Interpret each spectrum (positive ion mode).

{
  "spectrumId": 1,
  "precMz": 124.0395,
  "peaks": [[124.040,100.0,"C6H6NO2+ (precursor)"],[96.045,14.8,"C5H6NO+ (CO lost)"],[80.050,7.6,"C5H6N+ (CO2 lost)"],[112.040,4.5],[78.034,4.4,"C5H4N+ (CH2O2 lost)"],[109.053,4.3],[81.053,3.3],[96.081,3.0],[106.029,2.5,"C6H4NO+ (H2O lost)"],[81.058,1.9],[79.055,1.2],[107.061,1.1],[97.048,1.0]]
}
Ion formula probably C6H6NO2+. A better scan would help confirm this. Eluted at 2.7 min.
Candidates for C6H5NO2 [M+H]+, with the chance of each: 39% nicotinic acid, O=C(O)c1cccnc1 | 61% not listed

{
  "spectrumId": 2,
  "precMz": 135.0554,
  "peaks": [[135.055,100.0,"C7H7N2O+ (precursor)"],[107.061,49.0,"C6H7N2+ (CO lost)"],[80.050,16.2,"C5H6N+ (C2HNO lost)"],[106.053,3.9]]
}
Ion C7H7N2O+, likely [M+H]+ of C7H6N2O; structure open. Eluted at 2.5 min.

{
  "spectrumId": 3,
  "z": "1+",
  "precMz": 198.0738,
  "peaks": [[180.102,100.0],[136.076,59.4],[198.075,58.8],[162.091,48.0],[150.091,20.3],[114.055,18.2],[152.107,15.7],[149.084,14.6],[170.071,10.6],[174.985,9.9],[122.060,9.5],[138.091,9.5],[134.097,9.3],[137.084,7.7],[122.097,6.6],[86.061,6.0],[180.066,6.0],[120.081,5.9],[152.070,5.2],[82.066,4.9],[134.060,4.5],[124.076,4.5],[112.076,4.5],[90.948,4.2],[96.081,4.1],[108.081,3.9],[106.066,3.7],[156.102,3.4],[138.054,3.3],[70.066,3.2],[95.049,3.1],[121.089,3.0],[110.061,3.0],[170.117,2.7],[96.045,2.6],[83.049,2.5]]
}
Ion formula probably C7H13NNaO4+. This ion alone may not settle the call. Some main peaks are unassigned, so the spectrum may be mixed. Eluted at 2.7 min.

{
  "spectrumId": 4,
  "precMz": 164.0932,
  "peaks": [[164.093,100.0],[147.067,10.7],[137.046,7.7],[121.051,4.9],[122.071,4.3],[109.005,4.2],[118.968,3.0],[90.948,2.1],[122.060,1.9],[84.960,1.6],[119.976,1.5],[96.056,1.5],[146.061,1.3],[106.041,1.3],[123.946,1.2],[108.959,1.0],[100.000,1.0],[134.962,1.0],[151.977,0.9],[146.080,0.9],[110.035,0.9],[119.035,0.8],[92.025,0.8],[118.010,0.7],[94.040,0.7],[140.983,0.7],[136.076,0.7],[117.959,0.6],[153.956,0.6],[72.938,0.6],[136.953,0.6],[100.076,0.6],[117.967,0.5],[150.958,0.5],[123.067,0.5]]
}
Ion C7H10N5+, likely [M+H]+ of C7H9N5; structure open. Eluted at 2.6 min.

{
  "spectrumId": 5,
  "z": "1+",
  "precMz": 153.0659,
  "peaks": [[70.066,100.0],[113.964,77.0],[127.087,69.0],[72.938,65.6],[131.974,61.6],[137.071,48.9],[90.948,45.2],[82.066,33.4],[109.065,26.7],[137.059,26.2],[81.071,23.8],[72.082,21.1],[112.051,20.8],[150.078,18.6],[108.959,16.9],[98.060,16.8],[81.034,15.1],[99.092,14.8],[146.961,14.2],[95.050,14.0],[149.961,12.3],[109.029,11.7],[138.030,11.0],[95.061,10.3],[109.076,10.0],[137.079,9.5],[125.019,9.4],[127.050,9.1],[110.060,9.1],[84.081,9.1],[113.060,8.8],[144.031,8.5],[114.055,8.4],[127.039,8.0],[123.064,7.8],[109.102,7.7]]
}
The ion is C7H9N2O2+. Some main peaks are unassigned, so the spectrum may be mixed. Eluted at 2.8 min.

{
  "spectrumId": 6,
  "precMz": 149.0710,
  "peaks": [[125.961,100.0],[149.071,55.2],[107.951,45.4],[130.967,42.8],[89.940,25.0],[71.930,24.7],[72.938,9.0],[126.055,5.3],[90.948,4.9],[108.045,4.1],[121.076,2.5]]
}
The ion is C8H9N2O+. A better scan would help confirm this. Some main peaks are unassigned, so the spectrum may be mixed. Eluted at 2.7 min.

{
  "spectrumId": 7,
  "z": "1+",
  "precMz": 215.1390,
  "peaks": [[116.071,100.0,"C5H10NO2+ (C5H9NO lost)"],[72.081,51.5,"C4H10N+"],[70.066,20.8,"C4H8N+"],[215.139,9.5,"C10H19N2O3+ (precursor)"]]
}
Likely Valylproline, CC(C)C(N)C(=O)N1CCCC1C(=O)O or a close isomer (C10H18N2O3, [M+H]+). Likely class: Carboxylic acids and derivatives. Eluted at 2.8 min.
Candidates for C10H18N2O3 [M+H]+, with the chance of each: 77% Valylproline, CC(C)C(N)C(=O)N1CCCC1C(=O)O | 23% not listed

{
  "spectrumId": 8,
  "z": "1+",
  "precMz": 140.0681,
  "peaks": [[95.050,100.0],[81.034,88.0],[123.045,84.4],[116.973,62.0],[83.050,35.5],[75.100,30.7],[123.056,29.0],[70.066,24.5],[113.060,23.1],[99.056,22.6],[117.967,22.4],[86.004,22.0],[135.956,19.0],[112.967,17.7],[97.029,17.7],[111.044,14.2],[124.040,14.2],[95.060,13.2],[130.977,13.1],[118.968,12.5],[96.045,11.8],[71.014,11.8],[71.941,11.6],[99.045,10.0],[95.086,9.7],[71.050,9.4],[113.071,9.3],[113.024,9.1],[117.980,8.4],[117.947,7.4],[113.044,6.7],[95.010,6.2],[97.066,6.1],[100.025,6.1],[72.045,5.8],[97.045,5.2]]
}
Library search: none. No formula scored well. Low-mass fragments fit 99.056 C4H7N2O+, 96.045 C5H6NO+, 95.060 C5H7N2+. Eluted at 2.8 min.

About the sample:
Mass spectrometer: Q Exactive
Preparation in this study: Agar plate cultures extracted with ethyl acetate, dried, redissolved in methanol; Vanquish UHPLC, C18 column, water/acetonitrile with formic acid gradient, Q Exactive Orbitrap, mixed polarity mode.
Sample: run type: medium control; medium: modified maltose-yeast extract-malt extract agar
Title: Metabolomics of plant pathogen Streptomyces sp. 11-1-2
